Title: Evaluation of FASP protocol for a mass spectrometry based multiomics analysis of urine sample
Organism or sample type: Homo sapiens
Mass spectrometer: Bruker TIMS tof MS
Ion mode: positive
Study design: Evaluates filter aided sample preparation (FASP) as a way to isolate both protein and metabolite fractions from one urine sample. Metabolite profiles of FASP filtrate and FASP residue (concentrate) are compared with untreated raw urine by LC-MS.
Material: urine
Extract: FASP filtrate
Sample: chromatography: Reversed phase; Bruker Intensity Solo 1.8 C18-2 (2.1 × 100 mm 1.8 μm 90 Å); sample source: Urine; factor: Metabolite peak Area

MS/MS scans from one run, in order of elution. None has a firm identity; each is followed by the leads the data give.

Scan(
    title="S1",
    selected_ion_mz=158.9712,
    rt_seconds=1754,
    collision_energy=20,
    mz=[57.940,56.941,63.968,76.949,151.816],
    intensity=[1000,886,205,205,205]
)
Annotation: Reads as inorganic or metal-containing ion. Confidence 0.65.

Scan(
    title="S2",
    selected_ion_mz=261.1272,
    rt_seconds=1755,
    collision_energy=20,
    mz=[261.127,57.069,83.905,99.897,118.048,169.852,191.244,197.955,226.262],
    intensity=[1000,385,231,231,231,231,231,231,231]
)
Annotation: Best ion formula, uncertain: C10H22NaO6+. This ion alone may not settle the call.

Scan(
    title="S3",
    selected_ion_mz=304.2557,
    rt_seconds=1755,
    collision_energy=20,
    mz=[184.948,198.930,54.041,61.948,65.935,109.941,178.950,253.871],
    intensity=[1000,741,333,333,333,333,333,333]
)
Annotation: Best ion formula, uncertain: C18H35NNaO+. This ion alone may not settle the call. Some main peaks are unassigned, so the spectrum may be mixed.

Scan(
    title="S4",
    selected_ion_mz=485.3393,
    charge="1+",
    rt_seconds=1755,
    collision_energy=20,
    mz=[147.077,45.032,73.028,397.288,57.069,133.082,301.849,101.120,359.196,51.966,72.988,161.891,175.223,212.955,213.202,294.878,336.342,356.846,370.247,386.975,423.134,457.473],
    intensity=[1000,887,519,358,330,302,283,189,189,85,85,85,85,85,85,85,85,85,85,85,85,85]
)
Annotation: Low-mass fragments fit 73.028 C3H5O2+, 57.069 C4H9+, 45.032 C2H5O+.

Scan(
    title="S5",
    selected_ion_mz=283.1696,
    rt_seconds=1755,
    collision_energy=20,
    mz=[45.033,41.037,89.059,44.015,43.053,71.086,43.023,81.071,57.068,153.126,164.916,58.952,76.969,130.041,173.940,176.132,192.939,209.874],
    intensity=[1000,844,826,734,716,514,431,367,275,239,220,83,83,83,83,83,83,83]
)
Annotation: Formula candidates: C19H23O2+ 0.47; C16H27O2S+ 0.11. Low-mass fragments fit 89.059 C4H9O2+, 71.086 C5H11+, 57.068 C4H9+, 45.033 C2H5O+, 43.053 C3H7+, 41.037 C3H5+.

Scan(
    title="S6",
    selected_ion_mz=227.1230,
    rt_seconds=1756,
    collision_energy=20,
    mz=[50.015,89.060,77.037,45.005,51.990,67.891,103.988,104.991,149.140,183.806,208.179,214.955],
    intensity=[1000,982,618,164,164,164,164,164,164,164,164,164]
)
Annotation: Low-mass fragments fit 149.140 C5H17N4O+, 89.060 C4H9O2+.

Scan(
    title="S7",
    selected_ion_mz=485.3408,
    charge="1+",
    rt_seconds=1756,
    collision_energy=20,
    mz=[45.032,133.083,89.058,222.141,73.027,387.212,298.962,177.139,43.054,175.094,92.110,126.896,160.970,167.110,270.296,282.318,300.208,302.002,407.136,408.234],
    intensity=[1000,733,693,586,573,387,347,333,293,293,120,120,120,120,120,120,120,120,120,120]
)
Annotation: Formula candidates: C27H49O7+ 0.12. Low-mass fragments fit 89.058 C4H9O2+, 73.027 C3H5O2+, 45.032 C2H5O+, 43.054 C3H7+.

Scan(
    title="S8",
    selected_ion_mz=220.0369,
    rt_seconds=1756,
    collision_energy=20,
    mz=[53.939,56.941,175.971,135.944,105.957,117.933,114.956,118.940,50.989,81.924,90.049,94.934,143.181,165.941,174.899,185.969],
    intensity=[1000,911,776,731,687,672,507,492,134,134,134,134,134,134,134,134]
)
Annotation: Reads as inorganic or metal-containing ion. Confidence 0.65.

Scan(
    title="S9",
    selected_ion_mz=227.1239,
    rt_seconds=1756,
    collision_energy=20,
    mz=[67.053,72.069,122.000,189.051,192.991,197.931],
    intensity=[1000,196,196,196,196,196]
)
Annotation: No confident match or formula.

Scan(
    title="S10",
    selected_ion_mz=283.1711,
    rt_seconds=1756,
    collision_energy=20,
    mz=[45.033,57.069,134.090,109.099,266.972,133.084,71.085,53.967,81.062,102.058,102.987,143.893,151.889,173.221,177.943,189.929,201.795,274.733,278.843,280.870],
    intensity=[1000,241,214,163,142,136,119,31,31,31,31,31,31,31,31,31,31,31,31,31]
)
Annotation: Formula candidates: C12H27O7+ 0.09. Low-mass fragments fit 71.085 C5H11+, 57.069 C4H9+, 45.033 C2H5O+. The spectrum may be mixed.

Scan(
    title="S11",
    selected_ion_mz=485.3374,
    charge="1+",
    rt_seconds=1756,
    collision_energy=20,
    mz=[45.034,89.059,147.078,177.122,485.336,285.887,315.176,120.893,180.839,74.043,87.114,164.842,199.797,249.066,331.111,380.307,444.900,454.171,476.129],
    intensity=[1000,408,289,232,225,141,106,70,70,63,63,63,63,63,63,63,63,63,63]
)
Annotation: Formula candidates: C34H45O2+ 0.35; C26H49N2O4S+ 0.10. Low-mass fragments fit 89.059 C4H9O2+, 45.034 C2H5O+.

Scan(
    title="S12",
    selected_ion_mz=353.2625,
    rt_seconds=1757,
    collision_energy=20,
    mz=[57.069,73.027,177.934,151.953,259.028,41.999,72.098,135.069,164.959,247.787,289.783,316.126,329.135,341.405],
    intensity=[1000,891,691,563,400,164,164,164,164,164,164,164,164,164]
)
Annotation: Best ion formula, uncertain: C21H37O4+. This ion alone may not settle the call. Some main peaks are unassigned, so the spectrum may be mixed.

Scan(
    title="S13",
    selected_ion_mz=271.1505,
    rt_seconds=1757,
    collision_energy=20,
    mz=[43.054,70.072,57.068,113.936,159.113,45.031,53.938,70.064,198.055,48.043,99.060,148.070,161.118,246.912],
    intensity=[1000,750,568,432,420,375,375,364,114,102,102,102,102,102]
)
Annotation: Low-mass fragments fit 70.064 C4H8N+, 57.068 C4H9+, 45.031 C2H5O+, 43.054 C3H7+.

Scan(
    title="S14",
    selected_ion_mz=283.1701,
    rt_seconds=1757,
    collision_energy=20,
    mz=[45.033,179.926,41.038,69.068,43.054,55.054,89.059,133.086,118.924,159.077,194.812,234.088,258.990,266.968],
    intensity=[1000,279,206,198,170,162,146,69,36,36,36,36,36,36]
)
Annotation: Formula candidates: C16H27O2S+ 0.31; C12H27O7+ 0.23; C19H23O2+ 0.21. Low-mass fragments fit 89.059 C4H9O2+, 69.068 C5H9+, 55.054 C4H7+, 45.033 C2H5O+, 43.054 C3H7+, 41.038 C3H5+. The spectrum may be mixed.

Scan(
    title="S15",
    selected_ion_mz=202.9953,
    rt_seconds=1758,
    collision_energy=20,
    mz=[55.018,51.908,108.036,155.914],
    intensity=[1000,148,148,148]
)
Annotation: Reads as inorganic or metal-containing ion. This scan alone may not settle the call. Confidence 0.75.

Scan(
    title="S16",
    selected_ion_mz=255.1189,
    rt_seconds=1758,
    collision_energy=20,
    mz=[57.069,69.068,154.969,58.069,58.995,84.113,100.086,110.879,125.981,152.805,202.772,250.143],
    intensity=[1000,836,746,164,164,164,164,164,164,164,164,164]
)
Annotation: Low-mass fragments fit 69.068 C5H9+, 57.069 C4H9+.

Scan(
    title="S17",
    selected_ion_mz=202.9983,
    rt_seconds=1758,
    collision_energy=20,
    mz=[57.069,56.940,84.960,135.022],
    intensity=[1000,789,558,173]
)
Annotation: Reads as inorganic or metal-containing ion. This scan alone may not settle the call. Confidence 0.78.

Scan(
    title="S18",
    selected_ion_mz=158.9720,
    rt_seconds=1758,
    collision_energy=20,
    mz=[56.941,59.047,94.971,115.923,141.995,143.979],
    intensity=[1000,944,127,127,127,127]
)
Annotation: Reads as inorganic or metal-containing ion. Confidence 0.65.

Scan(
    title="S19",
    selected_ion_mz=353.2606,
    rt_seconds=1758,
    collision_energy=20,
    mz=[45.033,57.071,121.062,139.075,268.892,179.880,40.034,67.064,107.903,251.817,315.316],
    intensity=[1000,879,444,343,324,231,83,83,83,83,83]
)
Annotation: Low-mass fragments fit 57.071 C4H9+, 45.033 C2H5O+.

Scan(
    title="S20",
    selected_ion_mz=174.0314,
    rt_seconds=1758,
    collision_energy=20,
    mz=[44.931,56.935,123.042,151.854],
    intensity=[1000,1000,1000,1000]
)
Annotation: Reads as inorganic or metal-containing ion. Confidence 0.65.

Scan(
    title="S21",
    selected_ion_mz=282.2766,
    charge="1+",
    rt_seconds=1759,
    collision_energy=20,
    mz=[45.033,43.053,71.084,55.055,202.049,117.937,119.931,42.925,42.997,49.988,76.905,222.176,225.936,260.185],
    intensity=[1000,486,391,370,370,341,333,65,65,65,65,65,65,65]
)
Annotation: Low-mass fragments fit 71.084 C5H11+, 55.055 C4H7+, 45.033 C2H5O+, 43.053 C3H7+.

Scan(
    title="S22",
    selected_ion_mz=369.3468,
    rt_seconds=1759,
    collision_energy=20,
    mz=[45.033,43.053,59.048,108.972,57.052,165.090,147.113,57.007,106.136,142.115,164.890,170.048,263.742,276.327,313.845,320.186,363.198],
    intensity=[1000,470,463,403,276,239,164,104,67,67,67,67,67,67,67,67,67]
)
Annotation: Formula candidates: C22H45N2O2+ 0.56. If right, neutral C22H44N2O2, [M+H]+. If C22H45N2O2+: main product ions: 165.090 C10H13O2+, 147.113 C6H15N2O2+, 59.048 C3H7O+, 45.033 C2H5O+, 43.053 C3H7+.
